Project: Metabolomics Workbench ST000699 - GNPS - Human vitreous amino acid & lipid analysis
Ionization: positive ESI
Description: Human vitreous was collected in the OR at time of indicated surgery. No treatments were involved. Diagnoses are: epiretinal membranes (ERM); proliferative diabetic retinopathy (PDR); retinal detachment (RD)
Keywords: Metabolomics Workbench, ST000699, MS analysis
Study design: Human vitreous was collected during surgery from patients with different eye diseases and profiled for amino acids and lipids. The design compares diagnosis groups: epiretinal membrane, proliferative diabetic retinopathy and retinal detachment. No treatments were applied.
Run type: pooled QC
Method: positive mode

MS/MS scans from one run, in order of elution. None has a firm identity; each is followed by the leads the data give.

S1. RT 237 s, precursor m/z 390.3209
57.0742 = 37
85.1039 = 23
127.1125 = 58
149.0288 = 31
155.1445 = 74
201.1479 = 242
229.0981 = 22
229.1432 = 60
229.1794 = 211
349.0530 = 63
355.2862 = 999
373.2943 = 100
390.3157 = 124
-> Losses from the precursor: H2O + NH3 to 355.2862. Tentative composition C21H44NO5+.

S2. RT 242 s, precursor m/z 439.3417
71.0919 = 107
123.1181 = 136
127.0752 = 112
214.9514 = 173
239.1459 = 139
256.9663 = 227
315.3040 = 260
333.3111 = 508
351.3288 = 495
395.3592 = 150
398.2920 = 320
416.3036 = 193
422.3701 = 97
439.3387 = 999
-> Composition C26H47O5+; not identified further. This ion alone may not settle the call.

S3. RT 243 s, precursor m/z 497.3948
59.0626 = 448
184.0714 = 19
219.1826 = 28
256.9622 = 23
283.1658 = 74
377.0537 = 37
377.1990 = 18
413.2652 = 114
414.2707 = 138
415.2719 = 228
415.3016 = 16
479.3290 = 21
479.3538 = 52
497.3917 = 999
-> Composition C28H53N2O5+; not identified further. This ion alone may not settle the call.

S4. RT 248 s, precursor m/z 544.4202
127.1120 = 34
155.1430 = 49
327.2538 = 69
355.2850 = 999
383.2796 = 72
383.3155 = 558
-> Tentative composition C30H58NO7+.

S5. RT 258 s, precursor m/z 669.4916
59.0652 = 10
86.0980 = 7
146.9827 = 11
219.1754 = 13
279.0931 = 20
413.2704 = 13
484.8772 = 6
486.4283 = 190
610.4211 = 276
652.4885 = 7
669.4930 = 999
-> Losses from the precursor: C3H9N to 610.4211. Tentatively the lipid SM 30:1;O2 (C35H71N2O6P, [M+Na]+). Estimated probability 0.53.

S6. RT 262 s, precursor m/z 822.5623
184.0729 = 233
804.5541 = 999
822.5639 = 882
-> Losses from the precursor: H2O to 804.5541. C46H81NO9P+; most likely C46H80NO9P as [M+H]+. No structure assigned. Class: Glycerophospholipids. Estimated probability 0.95.

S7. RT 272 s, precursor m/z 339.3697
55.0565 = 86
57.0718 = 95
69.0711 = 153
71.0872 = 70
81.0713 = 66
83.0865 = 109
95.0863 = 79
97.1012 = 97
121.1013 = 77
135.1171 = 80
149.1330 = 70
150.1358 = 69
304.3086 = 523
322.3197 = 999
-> Fragments with one fitting formula: 97.1012 C7H13+, 83.0865 C6H11+, 69.0711 C5H9+.

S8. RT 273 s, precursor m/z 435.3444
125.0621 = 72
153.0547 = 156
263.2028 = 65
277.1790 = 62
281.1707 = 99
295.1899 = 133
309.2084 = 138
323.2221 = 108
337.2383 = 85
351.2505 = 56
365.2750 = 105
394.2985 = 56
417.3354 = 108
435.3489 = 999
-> Losses from the precursor: H2O to 417.3354. Tentative composition C27H47O4+.

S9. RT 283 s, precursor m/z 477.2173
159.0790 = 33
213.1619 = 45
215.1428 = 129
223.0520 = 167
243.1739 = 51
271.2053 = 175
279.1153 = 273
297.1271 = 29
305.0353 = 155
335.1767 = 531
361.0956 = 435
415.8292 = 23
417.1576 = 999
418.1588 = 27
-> Formula candidates: C31H29N2O3+ 0.16.

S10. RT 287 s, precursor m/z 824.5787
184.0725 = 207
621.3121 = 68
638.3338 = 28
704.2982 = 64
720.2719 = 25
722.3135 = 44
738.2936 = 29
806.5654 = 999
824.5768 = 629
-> Tentatively the lipid PC 38:5;O (C46H82NO9P, [M+H]+). Estimated probability 0.62.

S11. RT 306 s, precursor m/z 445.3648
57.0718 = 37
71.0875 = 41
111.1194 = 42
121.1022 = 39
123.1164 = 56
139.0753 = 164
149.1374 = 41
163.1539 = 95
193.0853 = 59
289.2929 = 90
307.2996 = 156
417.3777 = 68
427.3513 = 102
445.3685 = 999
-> Tentative composition C29H49O3+. This spectrum alone may not be enough to confirm it. Estimated probability 0.65.

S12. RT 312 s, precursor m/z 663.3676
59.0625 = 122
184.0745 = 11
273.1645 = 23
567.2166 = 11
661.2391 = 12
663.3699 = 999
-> Tentative composition C35H57N2O6P2+. This ion alone may not settle the call.

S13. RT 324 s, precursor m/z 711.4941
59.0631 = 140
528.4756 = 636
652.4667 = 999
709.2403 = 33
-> Tentative composition C42H67N2O7+. This ion alone may not settle the call. Estimated probability 0.83.

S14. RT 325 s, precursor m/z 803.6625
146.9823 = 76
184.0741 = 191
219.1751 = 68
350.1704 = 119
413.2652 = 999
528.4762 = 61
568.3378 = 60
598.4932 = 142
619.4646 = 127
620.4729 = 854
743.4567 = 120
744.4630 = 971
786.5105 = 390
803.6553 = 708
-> Tentative composition C45H92N2O7P+.

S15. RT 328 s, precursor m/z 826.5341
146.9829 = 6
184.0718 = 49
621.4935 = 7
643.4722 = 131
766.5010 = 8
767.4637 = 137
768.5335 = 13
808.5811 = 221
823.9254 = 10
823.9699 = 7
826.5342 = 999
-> Losses from the precursor: C3H9N to 767.4637. Composition C46H78NNaO8P+; not identified further. Class: Glycerophospholipids. Estimated probability 0.99.
